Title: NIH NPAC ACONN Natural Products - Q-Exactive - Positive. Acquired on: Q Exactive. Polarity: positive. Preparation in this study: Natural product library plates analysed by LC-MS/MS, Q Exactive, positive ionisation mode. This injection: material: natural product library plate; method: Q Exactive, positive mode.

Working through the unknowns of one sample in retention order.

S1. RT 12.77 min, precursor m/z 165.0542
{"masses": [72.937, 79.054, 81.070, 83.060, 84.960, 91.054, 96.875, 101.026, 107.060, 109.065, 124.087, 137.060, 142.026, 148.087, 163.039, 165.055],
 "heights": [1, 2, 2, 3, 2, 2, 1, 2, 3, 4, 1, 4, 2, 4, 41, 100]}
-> The ion is C9H9O3+.

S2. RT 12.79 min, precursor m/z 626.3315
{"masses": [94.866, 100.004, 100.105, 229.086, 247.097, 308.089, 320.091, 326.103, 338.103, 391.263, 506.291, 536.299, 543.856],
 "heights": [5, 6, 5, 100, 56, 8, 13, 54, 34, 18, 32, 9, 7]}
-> Tentative formulas, best first: C35H48NO9+ 0.35.

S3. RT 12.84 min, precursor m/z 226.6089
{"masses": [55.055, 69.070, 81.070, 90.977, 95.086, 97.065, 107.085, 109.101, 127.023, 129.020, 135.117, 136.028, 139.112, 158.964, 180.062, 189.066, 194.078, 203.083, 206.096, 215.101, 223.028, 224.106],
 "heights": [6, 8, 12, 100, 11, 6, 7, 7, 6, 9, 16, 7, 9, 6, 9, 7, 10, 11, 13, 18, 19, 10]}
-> Unassigned.

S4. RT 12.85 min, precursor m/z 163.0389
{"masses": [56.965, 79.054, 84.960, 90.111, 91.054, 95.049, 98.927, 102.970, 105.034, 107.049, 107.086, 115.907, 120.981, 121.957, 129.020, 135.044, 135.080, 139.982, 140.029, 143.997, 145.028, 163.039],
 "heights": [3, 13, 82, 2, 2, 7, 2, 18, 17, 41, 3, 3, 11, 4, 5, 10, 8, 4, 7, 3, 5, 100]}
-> The ion is C9H7O3+.

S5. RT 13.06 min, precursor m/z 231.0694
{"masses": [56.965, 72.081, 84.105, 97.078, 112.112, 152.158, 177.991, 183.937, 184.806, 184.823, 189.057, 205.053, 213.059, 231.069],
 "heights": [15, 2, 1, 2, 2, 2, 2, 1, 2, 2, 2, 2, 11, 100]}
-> Losses from the precursor: H2O to 213.059.

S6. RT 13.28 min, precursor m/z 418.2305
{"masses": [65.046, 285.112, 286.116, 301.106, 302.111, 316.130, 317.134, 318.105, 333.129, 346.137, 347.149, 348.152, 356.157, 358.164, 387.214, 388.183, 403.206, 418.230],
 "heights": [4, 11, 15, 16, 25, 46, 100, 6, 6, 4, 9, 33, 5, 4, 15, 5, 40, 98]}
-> The ion is C24H33O6+. The selected precursor is its M+1 isotope peak.

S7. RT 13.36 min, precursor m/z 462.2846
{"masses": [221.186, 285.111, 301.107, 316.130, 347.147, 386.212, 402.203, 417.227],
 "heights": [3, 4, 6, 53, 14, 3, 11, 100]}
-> Ion C26H40NO6+, likely [M+NH4]+ of C26H36O6; structure open.
Peaks: 417.227 C24H33O6+ (C2H7N lost) | 402.203 C23H30O6+• | 316.130 C18H20O5+•

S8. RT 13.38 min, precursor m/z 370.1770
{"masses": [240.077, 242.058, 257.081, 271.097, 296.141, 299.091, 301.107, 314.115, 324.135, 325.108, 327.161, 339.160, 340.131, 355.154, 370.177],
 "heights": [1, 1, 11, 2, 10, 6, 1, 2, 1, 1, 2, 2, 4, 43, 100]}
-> Tentative formulas, best first: C18H29NO5P+ 0.10.

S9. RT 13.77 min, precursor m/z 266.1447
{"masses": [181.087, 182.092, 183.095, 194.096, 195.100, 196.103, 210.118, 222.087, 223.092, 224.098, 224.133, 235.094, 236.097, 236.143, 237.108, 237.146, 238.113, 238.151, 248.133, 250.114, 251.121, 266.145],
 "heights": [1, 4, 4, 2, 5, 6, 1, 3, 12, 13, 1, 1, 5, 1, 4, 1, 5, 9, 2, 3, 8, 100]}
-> Losses from the precursor: H2O to 248.133, CO to 238.151, C2H4 to 238.113, C3H6 to 224.098.

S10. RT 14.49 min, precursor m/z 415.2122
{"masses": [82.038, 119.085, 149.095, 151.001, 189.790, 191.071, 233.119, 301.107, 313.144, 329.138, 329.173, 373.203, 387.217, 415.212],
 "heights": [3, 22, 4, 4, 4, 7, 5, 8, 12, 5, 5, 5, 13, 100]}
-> Tentatively Myrtucommulone B, CC(C)C(=O)c1c(O)cc(O)c2c1OC1=C(C(=O)C(C)(C)C(=O)C1(C)C)C2C(C)C or a related isomer (C24H30O6, [M+H]+). A better scan would help confirm this.
Candidates for C24H30O6 [M+H]+, with the chance of each: Myrtucommulone B, CC(C)C(=O)c1c(O)cc(O)c2c1OC1=C(C(=O)C(C)(C)C(=O)C1(C)C)C2C(C)C 17% | CCC(=O)c1c(O)cc(O)c2c1OC1=C(C(=O)C(C)(C)C(=O)C1(C)C)C2CC(C)C 6% | CCC(=O)c1c(O)cc2c(c1O)C(CC(C)C)C1=C(O2)C(C)(C)C(=O)C(C)(C)C1=O 6% | CC(C)C(=O)c1c(O)cc2c(c1O)C(C(C)C)C1=C(O2)C(C)(C)C(=O)C(C)(C)C1=O 5% | CCC1C2=C(Oc3c(C(=O)CC(C)C)c(O)cc(O)c31)C(C)(C)C(=O)C(C)(C)C2=O 3% | other 63%
Peaks: 415.212 precursor | 387.217 C23H31O5+ (CO lost) | 329.138 C19H21O5+ (C5H10O lost) | 313.144 C19H21O4+ | 301.107 C17H17O5+ | 191.071 C11H11O3+ | 149.095 C10H13O+ | 119.085 C9H11+

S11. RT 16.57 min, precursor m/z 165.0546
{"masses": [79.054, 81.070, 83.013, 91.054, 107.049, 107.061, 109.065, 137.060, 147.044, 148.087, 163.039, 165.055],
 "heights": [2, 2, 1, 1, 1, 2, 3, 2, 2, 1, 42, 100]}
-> The ion is C9H9O3+.
